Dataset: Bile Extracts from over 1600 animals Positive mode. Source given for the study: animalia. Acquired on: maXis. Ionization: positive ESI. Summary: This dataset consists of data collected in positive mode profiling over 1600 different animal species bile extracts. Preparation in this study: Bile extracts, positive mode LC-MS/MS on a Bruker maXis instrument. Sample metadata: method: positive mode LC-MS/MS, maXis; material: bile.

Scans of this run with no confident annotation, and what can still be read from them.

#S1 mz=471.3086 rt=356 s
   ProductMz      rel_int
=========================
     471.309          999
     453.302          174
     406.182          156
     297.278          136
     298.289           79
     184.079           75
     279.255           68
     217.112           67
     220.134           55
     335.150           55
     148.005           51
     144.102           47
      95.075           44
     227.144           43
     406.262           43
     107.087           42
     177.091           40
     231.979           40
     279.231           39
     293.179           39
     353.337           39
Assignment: Tentative composition C27H44NaO5+. This scan alone may not settle the call.

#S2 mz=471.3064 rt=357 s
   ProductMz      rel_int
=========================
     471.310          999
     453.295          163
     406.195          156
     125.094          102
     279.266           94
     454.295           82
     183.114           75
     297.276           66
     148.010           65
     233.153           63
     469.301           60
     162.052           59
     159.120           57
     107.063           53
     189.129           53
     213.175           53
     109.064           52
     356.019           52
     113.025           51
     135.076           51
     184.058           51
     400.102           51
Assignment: Tentative composition C27H44NaO5+. This scan alone may not settle the call.

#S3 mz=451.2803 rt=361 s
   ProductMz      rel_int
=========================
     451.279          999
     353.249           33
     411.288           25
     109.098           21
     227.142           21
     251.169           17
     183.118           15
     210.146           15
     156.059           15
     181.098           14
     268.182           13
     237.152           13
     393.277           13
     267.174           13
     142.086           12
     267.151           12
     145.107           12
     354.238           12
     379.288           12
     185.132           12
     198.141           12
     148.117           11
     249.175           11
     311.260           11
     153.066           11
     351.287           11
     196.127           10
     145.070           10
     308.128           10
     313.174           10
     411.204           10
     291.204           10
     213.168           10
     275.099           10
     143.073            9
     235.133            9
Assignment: The ion is C27H40NaO4+. This ion alone may not settle the call.

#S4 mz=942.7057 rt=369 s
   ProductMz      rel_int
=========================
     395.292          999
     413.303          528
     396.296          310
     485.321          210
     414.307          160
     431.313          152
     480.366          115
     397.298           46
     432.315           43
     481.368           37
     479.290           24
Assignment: Tentative composition C56H96NO10+. This ion alone may not settle the call. Estimated probability 0.68.
Peak formulas, by exact mass: 395.292: C27H39O2+; 413.303: C27H41O3+; 431.313: C27H43O4+; 480.366: C28H50NO5+; 485.321: C37H41+

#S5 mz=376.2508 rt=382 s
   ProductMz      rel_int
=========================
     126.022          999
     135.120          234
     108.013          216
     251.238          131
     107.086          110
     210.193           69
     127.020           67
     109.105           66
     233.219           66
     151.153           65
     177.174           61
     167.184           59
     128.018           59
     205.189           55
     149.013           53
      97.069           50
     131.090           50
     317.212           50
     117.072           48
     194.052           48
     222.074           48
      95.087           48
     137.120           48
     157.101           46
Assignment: Probably FA 17:1 amide of taurine, C19H37NO4S, as [M+H]+. Estimated probability 0.80.
Peak formulas, by exact mass: 107.086: C8H11+; 117.072: C6H13S+; 126.022: C2H8NO3S+; 127.020: C6H7OS+; 157.101: C12H13+; 251.238: C17H31O+; 317.212: C17H33O3S+ (loss of C2H5NO)

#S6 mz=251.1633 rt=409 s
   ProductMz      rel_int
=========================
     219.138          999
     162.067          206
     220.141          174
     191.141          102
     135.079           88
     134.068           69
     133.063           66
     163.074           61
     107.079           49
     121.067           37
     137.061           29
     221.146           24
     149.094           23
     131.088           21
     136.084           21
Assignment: Neutral losses: CH4O to 219.138. Formula candidates: C15H23O3+ (39% of fragment height). Assuming C15H23O3+: fragment formulas: 219.138 C14H19O2+, 163.074 C10H11O2+, 135.079 C9H11O+.

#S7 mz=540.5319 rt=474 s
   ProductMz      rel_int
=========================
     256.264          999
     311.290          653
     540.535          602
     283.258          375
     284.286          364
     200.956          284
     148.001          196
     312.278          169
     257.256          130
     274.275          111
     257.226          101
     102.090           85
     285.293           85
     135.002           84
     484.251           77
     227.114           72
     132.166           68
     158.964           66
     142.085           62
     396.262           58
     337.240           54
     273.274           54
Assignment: Tentative composition C34H70NO3+. This scan alone may not settle the call. Much of the strong signal is not assigned to this ion.

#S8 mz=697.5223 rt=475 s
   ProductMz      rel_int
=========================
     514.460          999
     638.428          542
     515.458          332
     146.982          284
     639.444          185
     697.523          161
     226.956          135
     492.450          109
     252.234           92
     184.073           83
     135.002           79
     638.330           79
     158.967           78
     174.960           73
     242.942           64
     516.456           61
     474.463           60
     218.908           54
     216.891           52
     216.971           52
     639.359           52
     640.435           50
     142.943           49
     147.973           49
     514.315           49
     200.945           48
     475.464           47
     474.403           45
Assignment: Probably SM 32:1;O2, C37H75N2O6P, as [M+Na]+. This scan alone may not settle the call. Estimated probability 0.85.
Peak formulas, by exact mass: 146.982: C2H5NaO4P+; 474.463: C30H61NNaO+; 639.444: C33H65N2NaO6P+ (loss of C4H10); 697.523: C37H75N2NaO6P+ precursor

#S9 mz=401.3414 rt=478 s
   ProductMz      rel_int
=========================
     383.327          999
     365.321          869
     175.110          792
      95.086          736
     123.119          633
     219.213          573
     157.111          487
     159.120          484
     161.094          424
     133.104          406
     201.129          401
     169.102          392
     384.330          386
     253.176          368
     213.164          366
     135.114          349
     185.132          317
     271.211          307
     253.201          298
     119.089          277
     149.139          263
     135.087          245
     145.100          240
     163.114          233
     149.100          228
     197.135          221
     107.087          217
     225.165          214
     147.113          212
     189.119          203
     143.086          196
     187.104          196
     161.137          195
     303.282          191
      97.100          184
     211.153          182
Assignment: Neutral losses: 2 H2O to 365.321. Small ions: 149.139 C5H17N4O+, 143.086 C11H11+, 97.100 C7H13+, 95.086 C7H11+.

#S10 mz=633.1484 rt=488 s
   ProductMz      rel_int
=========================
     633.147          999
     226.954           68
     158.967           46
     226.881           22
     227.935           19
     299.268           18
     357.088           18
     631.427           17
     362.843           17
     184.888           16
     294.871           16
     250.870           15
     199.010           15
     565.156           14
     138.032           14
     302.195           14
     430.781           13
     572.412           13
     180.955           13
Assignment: Likely siloxane background ion. This scan alone may not settle the call. Estimated probability 0.93.

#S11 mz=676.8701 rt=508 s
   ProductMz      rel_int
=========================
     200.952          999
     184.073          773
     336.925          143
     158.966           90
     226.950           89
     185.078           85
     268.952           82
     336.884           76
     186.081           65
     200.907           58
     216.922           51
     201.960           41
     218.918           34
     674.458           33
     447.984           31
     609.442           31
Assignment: Likely inorganic or metal-containing ion. Estimated probability 0.80.

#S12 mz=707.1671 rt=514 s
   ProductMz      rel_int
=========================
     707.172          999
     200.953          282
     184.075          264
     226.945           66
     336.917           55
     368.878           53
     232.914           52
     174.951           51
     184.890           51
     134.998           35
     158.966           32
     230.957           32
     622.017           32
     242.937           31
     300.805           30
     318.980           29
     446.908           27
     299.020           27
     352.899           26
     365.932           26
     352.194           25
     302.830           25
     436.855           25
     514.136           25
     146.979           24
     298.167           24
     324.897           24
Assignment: Likely siloxane background ion. This scan alone may not settle the call. Estimated probability 0.93.

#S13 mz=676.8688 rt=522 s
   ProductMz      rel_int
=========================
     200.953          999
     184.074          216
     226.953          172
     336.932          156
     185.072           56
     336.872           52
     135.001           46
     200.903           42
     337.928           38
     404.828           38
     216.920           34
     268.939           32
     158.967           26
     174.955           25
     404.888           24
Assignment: Likely inorganic or metal-containing ion. Estimated probability 0.80.

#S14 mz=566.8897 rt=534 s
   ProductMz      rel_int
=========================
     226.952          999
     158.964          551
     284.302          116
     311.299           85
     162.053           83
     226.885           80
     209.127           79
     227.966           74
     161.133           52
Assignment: Probably not a sample metabolite as such: salt cluster ion, C8O8F12Na5+. Estimated probability 0.86.

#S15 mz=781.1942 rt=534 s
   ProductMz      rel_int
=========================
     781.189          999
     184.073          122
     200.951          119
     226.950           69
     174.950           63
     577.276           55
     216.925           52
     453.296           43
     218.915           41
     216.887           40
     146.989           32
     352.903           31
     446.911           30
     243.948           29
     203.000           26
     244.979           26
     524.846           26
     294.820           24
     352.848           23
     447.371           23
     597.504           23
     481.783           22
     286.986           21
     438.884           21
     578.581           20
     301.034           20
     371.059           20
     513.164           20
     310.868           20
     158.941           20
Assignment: Likely siloxane background ion. This scan alone may not settle the call. Estimated probability 0.93.

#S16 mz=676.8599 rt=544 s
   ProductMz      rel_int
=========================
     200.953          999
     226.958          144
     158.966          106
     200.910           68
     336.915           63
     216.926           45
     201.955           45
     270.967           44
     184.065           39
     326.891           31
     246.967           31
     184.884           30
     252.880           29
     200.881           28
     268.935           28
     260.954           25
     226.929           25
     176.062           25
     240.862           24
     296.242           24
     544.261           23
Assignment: Likely inorganic or metal-containing ion. Estimated probability 0.80.
